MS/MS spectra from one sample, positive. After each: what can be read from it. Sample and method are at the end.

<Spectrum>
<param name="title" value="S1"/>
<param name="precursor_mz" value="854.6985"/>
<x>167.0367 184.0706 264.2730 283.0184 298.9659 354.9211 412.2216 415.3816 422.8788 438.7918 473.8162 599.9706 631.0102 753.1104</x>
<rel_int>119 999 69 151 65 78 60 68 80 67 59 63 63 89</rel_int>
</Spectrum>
Ion formula probably C50H97NO7P+. It comes off at 489 s.

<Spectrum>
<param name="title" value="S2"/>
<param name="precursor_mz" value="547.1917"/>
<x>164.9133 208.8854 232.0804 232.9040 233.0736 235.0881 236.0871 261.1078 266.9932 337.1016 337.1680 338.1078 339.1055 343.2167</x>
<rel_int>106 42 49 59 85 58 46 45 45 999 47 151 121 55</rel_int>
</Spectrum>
Ranked ion formulas (unconfirmed): C27H35N2O6S2+ (score 0.10, explains 78%). It comes off at 518 s.

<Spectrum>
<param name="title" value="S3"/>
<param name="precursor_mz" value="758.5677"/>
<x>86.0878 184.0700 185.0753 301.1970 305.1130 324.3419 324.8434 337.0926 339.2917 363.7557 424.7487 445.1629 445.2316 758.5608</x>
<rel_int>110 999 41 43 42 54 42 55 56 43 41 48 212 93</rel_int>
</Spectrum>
Composition C42H81NO8P+; not identified further. It comes off at 535 s.

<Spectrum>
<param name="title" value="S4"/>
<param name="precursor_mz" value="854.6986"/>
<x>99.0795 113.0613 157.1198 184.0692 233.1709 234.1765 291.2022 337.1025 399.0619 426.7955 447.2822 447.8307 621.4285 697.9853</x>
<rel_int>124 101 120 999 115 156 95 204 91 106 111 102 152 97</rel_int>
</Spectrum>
Ion formula probably C50H97NO7P+. It comes off at 587 s.

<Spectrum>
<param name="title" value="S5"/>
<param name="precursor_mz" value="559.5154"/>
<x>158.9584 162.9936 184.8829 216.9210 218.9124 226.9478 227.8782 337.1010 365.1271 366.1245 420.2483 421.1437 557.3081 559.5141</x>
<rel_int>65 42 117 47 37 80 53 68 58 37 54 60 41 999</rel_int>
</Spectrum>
Ion formula probably C34H68N2NaO2+. This ion alone may not settle the call. It comes off at 625 s.

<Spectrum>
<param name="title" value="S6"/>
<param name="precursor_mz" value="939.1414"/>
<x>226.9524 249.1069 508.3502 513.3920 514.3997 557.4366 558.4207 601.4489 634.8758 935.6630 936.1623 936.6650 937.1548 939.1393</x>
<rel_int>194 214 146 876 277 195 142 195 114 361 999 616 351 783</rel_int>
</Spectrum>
Not annotated. It comes off at 672 s.

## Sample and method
Acquired on: maXis
Study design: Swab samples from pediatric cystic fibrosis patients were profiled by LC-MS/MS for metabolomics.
Run type: blank
Method: maXis LC-MS/MS
Study: Pediatric CF samples
Accession: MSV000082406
